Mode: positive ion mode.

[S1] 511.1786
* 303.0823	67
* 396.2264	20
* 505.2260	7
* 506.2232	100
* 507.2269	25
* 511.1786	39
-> The ion is C22H32NaO12+. This ion alone may not settle the call. Some main peaks are unassigned, so the spectrum may be mixed.

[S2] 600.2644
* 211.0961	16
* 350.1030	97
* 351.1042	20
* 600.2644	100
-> Best ion formula, uncertain: C28H42NO13+. This scan alone may not settle the call.

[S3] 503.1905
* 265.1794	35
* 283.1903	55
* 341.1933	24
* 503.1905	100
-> Best ion formula, uncertain: C26H31O10+. This scan alone may not settle the call.

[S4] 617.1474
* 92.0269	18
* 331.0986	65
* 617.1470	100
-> C27H30NaO15+; most likely C27H30O15 as [M+Na]+. No structure assigned.

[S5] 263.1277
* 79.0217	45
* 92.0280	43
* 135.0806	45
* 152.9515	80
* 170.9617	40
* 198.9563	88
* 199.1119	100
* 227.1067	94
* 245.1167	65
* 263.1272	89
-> The ion is C15H19O4+.

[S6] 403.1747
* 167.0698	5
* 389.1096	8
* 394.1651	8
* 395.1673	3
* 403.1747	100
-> The ion is C22H27O7+. This scan alone may not settle the call.

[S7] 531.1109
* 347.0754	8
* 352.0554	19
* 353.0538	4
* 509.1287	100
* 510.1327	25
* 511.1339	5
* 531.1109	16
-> The ion is C23H24NaO13+. This ion alone may not settle the call. Some main peaks are unassigned, so the spectrum may be mixed.

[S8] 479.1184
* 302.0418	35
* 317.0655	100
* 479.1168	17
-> The ion is C22H23O12+. Likely class: Flavonoids. (p = 1.00).
Peak assignments: 302.0418: C15H10O7+•; 317.0655: C16H13O7+ (loss of C6H10O5); 479.1168: C22H23O12+ (precursor)

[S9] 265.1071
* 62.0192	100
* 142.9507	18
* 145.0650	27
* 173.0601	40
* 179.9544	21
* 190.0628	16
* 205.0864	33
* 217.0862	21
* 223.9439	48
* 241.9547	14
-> Best ion formula, uncertain: C14H17O5+. Possibly formed in the source. Some main peaks are unassigned, so the spectrum may be mixed.

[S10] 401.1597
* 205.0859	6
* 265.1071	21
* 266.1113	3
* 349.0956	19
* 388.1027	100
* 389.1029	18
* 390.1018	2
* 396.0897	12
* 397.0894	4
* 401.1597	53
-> Best ion formula, uncertain: C22H25O7+. This scan alone may not settle the call. Some main peaks are unassigned, so the spectrum may be mixed.

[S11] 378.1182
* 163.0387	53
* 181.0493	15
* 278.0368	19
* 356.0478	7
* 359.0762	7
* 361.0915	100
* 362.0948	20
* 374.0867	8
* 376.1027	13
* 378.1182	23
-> C18H20NO8+; most likely C18H16O8 as [M+NH4]+. No structure assigned. (p = 0.83).
Peak assignments: 163.0387: C9H7O3+; 181.0493: C9H9O4+ (loss of C9H11NO4); 361.0915: C18H17O8+ (loss of NH3); 378.1182: C18H20NO8+ (precursor)

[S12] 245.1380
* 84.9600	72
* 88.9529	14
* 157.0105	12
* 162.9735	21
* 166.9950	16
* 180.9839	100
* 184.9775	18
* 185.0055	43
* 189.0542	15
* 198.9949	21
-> Not annotated.

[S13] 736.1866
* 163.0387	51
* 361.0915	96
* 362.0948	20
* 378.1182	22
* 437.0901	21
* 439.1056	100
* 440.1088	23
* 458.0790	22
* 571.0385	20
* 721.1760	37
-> Best ion formula, uncertain: C36H34NO16+. (p = 0.82).
Peak assignments: 163.0387: C9H7O3+; 361.0915: C18H17O8+; 378.1182: C18H20NO8+; 437.0901: C26H15NO6+•; 439.1056: C26H17NO6+•; 458.0790: C14H20NO16+

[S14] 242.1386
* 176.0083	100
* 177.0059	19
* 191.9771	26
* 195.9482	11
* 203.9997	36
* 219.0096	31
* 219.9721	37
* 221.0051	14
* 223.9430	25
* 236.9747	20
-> Best ion formula, uncertain: C12H20NO4+. Some main peaks are unassigned, so the spectrum may be mixed.

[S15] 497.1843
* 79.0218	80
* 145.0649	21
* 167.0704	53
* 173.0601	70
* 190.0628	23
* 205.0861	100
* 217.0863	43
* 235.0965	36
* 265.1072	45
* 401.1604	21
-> Low-mass fragments fit 167.0704 C9H11O3+.

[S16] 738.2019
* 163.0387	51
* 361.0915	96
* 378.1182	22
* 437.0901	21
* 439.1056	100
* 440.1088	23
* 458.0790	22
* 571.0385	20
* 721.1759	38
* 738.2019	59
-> Best ion formula, uncertain: C36H36NO16+. (p = 0.61).
Peak assignments: 163.0387: C9H7O3+; 361.0915: C18H17O8+; 378.1182: C18H20NO8+; 437.0901: C26H15NO6+•; 439.1056: C26H17NO6+•; 458.0790: C14H20NO16+; 721.1759: C36H33O16+ (loss of NH3); 738.2019: C36H36NO16+ (precursor)

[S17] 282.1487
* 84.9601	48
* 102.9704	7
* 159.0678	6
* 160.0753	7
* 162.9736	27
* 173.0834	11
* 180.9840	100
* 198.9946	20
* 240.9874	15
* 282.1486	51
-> Best ion formula, uncertain: C18H20NO2+. Possibly formed in the source. Some main peaks are unassigned, so the spectrum may be mixed.

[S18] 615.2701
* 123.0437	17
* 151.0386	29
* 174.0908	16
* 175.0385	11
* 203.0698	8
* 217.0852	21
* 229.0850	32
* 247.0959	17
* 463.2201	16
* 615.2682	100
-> Low-mass fragments fit 151.0386 C8H7O3+, 123.0437 C7H7O2+.

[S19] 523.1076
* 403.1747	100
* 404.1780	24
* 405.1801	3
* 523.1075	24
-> Best ion formula, uncertain: C23H23O14+. This scan alone may not settle the call. Some main peaks are unassigned, so the spectrum may be mixed.

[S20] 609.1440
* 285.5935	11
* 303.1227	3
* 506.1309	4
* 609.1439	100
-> The ion is C27H29O16+. This scan alone may not settle the call.

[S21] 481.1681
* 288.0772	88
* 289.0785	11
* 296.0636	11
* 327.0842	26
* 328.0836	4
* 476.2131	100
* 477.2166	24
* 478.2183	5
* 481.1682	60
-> Best ion formula, uncertain: C21H30NaO11+. This ion alone may not settle the call. Some main peaks are unassigned, so the spectrum may be mixed.

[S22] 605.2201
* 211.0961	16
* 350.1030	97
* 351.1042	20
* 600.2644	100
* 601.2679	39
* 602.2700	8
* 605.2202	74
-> Best ion formula, uncertain: C28H38NaO13+. This ion alone may not settle the call.

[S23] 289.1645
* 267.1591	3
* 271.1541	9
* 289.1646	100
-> C14H25O6+; most likely C14H24O6 as [M+H]+. No structure assigned. This scan alone may not settle the call. (p = 0.87).
Chance of each structure for C14H24O6 [M+H]+: 3,10-dihydroxy-4,9-dimethyldodec-6-enedioic acid, CC(CC=CCC(C)C(O)CC(=O)O)C(O)CC(=O)O, p=0.28; not listed, p=0.72
Peak assignments: 271.1541: C14H23O5+ (loss of H2O); 289.1646: C14H25O6+ (precursor)

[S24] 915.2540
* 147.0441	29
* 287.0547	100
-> Best ion formula, uncertain: C43H47O22+. (p = 0.81).
Peak assignments: 147.0441: C9H7O2+; 287.0547: C15H11O6+

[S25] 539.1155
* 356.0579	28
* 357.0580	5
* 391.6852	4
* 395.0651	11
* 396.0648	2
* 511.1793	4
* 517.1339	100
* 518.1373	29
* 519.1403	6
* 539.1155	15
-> The ion is C25H24NaO12+. This scan alone may not settle the call. Some main peaks are unassigned, so the spectrum may be mixed.

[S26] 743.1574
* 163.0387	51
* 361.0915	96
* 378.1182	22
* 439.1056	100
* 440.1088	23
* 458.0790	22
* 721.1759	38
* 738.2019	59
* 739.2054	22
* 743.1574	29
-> Best ion formula, uncertain: C36H32NaO16+.

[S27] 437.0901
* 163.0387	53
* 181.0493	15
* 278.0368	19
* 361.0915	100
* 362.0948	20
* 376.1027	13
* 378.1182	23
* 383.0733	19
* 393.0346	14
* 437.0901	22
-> Unassigned.

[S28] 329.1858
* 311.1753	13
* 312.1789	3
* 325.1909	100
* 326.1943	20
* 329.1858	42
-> The ion is C19H25N2O3+. This scan alone may not settle the call. Some main peaks are unassigned, so the spectrum may be mixed.

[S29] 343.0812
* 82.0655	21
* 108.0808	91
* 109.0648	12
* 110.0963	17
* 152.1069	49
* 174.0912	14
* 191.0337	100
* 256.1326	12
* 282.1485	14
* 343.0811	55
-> The ion is C18H15O7+. This scan alone may not settle the call.

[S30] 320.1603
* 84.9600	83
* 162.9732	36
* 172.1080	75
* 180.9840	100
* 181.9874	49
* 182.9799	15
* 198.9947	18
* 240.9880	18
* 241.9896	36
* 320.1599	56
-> Low-mass fragments fit 172.1080 C7H14N3O2+.
